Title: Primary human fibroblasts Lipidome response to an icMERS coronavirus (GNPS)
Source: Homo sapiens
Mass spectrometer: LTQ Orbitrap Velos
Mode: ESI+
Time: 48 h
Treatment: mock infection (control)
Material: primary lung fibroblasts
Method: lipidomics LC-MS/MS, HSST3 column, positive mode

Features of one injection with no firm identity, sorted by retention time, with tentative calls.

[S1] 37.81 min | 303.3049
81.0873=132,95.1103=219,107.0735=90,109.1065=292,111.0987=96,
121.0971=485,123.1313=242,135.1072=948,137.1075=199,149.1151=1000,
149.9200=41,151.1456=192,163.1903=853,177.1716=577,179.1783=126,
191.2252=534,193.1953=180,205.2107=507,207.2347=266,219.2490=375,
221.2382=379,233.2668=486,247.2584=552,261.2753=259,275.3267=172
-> Ion formula C22H39+; adduct and structure open. A better scan would help confirm this. Some main peaks are unassigned, so the spectrum may be mixed.

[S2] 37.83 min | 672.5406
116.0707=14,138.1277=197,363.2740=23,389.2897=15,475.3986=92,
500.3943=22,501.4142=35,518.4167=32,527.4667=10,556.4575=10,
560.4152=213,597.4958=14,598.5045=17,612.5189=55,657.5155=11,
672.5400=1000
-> Reads as inorganic or metal-containing ion. A better scan would help confirm this. (p = 0.78)

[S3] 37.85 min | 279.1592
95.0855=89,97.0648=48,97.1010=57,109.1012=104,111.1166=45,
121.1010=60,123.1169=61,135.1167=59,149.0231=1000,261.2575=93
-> Ion C16H23O4+, likely [M+H]+ of C16H22O4; structure open. Likely class: Benzene and substituted derivatives. (p = 1.00).
Peak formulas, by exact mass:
- m/z 95.0855 C7H11+
- m/z 97.0648 C6H9O+
- m/z 97.1010 C7H13+
- m/z 109.1012 C8H13+
- m/z 111.1166 C8H15+
- m/z 121.1010 C9H13+
- m/z 123.1169 C9H15+
- m/z 135.1167 C10H15+
- m/z 149.0231 C8H5O3+
Structure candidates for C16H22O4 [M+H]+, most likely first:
- Octyl hydrogen phthalate, CCCCCCCCOC(=O)c1ccccc1C(=O)O: 17%
- Dibutyl phthalate, CCCCOC(=O)c1ccccc1C(=O)OCCCC: 6%
- MEHP, CCCCC(CC)COC(=O)c1ccccc1C(=O)O: 5%
- Diisobutyl phthalate, CC(C)COC(=O)c1ccccc1C(=O)OCC(C)C: 5%
- not listed: 67%

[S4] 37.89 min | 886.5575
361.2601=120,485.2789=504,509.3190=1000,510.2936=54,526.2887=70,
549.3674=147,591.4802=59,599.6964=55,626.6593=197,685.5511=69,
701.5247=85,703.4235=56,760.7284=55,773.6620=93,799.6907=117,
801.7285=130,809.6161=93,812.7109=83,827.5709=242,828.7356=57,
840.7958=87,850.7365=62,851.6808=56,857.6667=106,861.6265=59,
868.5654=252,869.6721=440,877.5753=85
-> Tentative composition C50H81NO10P+.
Peak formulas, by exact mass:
- m/z 361.2601 C19H37O6+
- m/z 485.2789 C29H42O4P+
- m/z 509.3190 C32H46O3P+
- m/z 549.3674 C32H54O5P+

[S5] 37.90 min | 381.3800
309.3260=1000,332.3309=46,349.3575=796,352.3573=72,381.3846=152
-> Tentative composition C24H49N2O+. (p = 0.72).
Peak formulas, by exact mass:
- m/z 309.3260 C20H41N2+ loss of C4H8O
- m/z 332.3309 C23H42N+ loss of CH7NO
- m/z 349.3575 C23H45N2+ loss of CH4O
- m/z 352.3573 C23H46NO+ loss of CH3N
- m/z 381.3846 precursor

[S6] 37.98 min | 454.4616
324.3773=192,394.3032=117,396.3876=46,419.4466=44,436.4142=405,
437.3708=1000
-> Tentative composition C29H60NO2+. Some main peaks are unassigned, so the spectrum may be mixed.

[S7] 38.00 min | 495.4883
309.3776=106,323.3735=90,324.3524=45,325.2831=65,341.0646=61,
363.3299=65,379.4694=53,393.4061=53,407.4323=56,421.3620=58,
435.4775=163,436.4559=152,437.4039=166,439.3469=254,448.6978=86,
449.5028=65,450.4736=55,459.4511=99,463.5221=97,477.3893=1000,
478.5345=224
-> Ion formula C31H63N2O2+; adduct and structure open. A better scan would help confirm this.

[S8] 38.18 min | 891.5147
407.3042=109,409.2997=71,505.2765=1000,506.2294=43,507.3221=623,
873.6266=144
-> Tentative composition C50H77NaO10P+. A better scan would help confirm this.

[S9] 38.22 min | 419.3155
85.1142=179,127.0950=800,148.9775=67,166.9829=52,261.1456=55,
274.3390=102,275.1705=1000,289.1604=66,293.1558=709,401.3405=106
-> Tentative composition C26H43O4+. A better scan would help confirm this. Some main peaks are unassigned, so the spectrum may be mixed.

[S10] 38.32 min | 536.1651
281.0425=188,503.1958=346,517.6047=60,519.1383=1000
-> Reads as siloxane background ion. A better scan would help confirm this. (p = 0.93)

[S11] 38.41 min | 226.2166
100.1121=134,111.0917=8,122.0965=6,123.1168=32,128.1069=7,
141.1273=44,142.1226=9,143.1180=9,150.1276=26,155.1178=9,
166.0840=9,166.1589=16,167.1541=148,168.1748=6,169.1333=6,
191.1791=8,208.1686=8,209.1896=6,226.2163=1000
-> Tentative composition C14H28NO+. The call may need more than this one scan. (p = 0.77).
Peak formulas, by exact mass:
- m/z 100.1121 C6H14N+
- m/z 122.0965 C8H12N+
- m/z 123.1168 C9H15+
- m/z 128.1069 C7H14NO+ loss of C7H14
- m/z 141.1273 C9H17O+ loss of C5H11N
- m/z 142.1226 C8H16NO+ loss of C6H12
- m/z 166.1589 C11H20N+ loss of C3H8O
- m/z 168.1748 C11H22N+ loss of C3H6O
- m/z 191.1791 C14H23+ loss of H2O + NH3
- m/z 209.1896 C14H25O+ loss of NH3
- m/z 226.2163 precursor

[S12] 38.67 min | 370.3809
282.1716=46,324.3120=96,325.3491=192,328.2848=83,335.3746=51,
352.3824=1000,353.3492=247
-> Tentative composition C22H48N3O+. A better scan would help confirm this.

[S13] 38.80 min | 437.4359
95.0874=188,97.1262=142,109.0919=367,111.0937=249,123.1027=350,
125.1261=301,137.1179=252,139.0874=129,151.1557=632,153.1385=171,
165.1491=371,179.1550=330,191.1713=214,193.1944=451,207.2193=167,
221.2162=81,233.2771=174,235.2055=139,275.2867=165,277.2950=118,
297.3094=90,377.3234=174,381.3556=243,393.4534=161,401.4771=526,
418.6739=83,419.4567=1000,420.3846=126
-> Ion formula C29H57O2+; adduct and structure open. A better scan would help confirm this. Some main peaks are unassigned, so the spectrum may be mixed.

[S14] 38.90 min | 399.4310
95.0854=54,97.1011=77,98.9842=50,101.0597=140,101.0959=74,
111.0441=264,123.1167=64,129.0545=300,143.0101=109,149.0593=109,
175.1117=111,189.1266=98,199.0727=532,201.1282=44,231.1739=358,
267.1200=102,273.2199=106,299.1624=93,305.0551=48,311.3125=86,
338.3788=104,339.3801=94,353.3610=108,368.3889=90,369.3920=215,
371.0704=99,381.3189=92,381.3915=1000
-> By mass alone: 123.1167 C9H15+, 97.1011 C7H13+, 95.0854 C7H11+. Formula: undetermined. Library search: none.

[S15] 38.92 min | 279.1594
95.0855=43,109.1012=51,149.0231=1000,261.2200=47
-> Ion C16H23O4+, likely [M+H]+ of C16H22O4; structure open. Likely class: Benzene and substituted derivatives. (p = 0.94).
Peak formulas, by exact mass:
- m/z 95.0855 C7H11+
- m/z 109.1012 C8H13+
- m/z 149.0231 C8H5O3+
Structure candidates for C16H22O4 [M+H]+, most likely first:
- Dibutyl phthalate, CCCCOC(=O)c1ccccc1C(=O)OCCCC: 30%
- Diisobutyl phthalate, CC(C)COC(=O)c1ccccc1C(=O)OCC(C)C: 7%
- MEHP, CCCCC(CC)COC(=O)c1ccccc1C(=O)O: 5%
- not listed: 58%

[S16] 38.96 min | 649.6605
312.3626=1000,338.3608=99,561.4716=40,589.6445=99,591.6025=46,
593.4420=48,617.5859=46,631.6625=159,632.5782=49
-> Ranked ion formulas (unconfirmed): C42H85N2O2+ (score 0.22, explains 33%). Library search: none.

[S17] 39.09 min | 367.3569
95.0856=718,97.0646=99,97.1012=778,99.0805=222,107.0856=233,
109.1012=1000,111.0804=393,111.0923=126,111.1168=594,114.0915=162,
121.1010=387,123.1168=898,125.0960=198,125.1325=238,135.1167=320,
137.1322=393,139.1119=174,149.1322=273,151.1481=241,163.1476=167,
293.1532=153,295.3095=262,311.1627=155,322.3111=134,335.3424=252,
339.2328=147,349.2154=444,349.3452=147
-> Ion C24H47O2+, likely [M+H]+ of C24H46O2; structure open. (p = 0.85).
Peak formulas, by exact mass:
- m/z 95.0856 C7H11+
- m/z 97.0646 C6H9O+
- m/z 97.1012 C7H13+
- m/z 99.0805 C6H11O+
- m/z 107.0856 C8H11+
- m/z 109.1012 C8H13+
- m/z 111.0804 C7H11O+
- m/z 111.1168 C8H15+
- m/z 121.1010 C9H13+
- m/z 123.1168 C9H15+
- m/z 125.0960 C8H13O+
- m/z 125.1325 C9H17+
- m/z 135.1167 C10H15+
- m/z 137.1322 C10H17+
- m/z 139.1119 C9H15O+
- m/z 149.1322 C11H17+
- m/z 151.1481 C11H19+
- m/z 163.1476 C12H19+
- m/z 349.3452 C24H45O+ loss of H2O

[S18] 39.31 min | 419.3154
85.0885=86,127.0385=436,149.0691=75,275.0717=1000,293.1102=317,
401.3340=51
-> Tentative composition C26H43O4+. A better scan would help confirm this. Some main peaks are unassigned, so the spectrum may be mixed.

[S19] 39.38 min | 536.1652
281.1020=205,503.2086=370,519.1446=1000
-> Reads as siloxane background ion. A better scan would help confirm this. (p = 0.93)
